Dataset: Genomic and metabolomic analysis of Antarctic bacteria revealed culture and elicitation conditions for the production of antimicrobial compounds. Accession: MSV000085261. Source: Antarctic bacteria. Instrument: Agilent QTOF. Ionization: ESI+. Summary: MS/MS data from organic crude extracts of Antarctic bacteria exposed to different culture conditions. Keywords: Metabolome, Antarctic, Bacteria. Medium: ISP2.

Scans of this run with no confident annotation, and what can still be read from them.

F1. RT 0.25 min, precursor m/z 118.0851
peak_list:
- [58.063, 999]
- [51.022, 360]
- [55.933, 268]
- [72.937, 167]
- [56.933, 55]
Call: Ion formula probably C5H12NO2+.
Fragment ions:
51.022 = C4H3+ (loss of CH9NO2)
58.063 = C3H8N+ (loss of C2H4O2)

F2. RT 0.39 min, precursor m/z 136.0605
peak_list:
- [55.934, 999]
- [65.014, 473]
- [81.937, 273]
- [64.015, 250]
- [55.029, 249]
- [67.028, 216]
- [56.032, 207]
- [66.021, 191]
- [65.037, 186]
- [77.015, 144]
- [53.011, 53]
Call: Composition C5H6N5+; not identified further. This scan alone may not settle the call. Some main peaks are unassigned, so the spectrum may be mixed.

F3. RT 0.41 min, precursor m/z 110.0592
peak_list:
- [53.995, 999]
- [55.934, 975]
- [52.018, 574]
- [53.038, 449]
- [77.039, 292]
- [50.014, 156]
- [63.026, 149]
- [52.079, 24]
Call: Ion formula probably C6H8NO+. Some main peaks are unassigned, so the spectrum may be mixed.

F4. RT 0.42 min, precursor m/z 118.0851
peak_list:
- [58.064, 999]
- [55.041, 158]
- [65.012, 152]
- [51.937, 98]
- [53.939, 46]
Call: Ion formula probably C5H12NO2+.
Fragment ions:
58.064 = C3H8N+ (loss of C2H4O2)

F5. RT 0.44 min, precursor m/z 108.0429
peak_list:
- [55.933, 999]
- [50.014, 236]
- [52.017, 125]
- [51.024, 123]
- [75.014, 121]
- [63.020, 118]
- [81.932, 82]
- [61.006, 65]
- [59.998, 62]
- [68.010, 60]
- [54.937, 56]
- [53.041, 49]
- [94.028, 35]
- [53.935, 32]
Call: Composition C6H6NO+; not identified further. This scan alone may not settle the call. Some main peaks are unassigned, so the spectrum may be mixed.

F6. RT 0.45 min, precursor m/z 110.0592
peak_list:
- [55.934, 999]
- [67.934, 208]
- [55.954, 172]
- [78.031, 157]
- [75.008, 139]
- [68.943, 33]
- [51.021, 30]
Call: Ion formula probably C6H8NO+. Some main peaks are unassigned, so the spectrum may be mixed.

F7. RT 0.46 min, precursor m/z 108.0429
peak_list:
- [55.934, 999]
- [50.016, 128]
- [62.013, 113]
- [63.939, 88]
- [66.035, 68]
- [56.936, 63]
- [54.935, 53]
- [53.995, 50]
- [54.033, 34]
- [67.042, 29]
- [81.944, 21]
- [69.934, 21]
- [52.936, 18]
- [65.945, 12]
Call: Ion formula probably C6H6NO+. This scan alone may not settle the call. Some main peaks are unassigned, so the spectrum may be mixed.

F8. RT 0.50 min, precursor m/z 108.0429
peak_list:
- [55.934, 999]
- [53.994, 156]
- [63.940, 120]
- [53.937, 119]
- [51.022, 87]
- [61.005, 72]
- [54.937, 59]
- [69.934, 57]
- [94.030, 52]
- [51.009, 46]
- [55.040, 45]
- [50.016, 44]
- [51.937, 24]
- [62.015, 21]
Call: Ion formula probably C6H6NO+. This scan alone may not settle the call. Some main peaks are unassigned, so the spectrum may be mixed.

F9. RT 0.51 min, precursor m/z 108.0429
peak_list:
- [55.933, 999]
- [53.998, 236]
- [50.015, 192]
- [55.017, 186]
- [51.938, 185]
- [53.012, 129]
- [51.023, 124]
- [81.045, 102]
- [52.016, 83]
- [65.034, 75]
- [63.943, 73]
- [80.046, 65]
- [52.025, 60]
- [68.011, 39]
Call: Ion formula probably C6H6NO+. This scan alone may not settle the call. Some main peaks are unassigned, so the spectrum may be mixed.

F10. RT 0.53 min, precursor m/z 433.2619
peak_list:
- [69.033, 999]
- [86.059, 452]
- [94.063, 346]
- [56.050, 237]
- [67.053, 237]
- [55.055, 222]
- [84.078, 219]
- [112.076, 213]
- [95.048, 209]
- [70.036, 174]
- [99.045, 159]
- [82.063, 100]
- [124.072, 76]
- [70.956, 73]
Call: Low-mass fragments fit 86.059 C4H8NO+, 56.050 C3H6N+, 55.055 C4H7+.

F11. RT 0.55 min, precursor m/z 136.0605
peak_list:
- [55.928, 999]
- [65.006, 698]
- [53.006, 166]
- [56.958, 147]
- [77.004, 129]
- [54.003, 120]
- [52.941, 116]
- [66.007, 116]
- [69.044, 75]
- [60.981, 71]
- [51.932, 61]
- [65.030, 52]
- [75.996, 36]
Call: Composition C5H6N5+; not identified further. Some main peaks are unassigned, so the spectrum may be mixed.

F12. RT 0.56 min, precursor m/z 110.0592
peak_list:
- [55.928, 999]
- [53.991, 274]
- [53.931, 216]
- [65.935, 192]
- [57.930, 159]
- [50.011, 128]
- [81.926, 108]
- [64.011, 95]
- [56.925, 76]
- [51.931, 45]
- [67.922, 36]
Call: Composition C6H8NO+; not identified further. This scan alone may not settle the call. Some main peaks are unassigned, so the spectrum may be mixed.

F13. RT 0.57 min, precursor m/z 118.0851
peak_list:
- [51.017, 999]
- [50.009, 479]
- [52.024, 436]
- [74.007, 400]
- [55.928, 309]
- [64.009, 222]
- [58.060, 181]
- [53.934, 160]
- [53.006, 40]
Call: Ion formula probably C5H12NO2+. This scan alone may not settle the call. Some main peaks are unassigned, so the spectrum may be mixed.

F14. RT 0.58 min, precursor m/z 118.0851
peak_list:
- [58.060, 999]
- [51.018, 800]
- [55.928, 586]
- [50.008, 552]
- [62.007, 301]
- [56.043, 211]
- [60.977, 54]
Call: Composition C5H12NO2+; not identified further. This scan alone may not settle the call. Some main peaks are unassigned, so the spectrum may be mixed.

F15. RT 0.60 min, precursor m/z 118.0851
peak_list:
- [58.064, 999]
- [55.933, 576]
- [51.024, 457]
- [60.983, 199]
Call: Ion formula probably C5H12NO2+.
Fragment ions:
51.024 = C4H3+ (loss of CH9NO2)
58.064 = C3H8N+ (loss of C2H4O2)
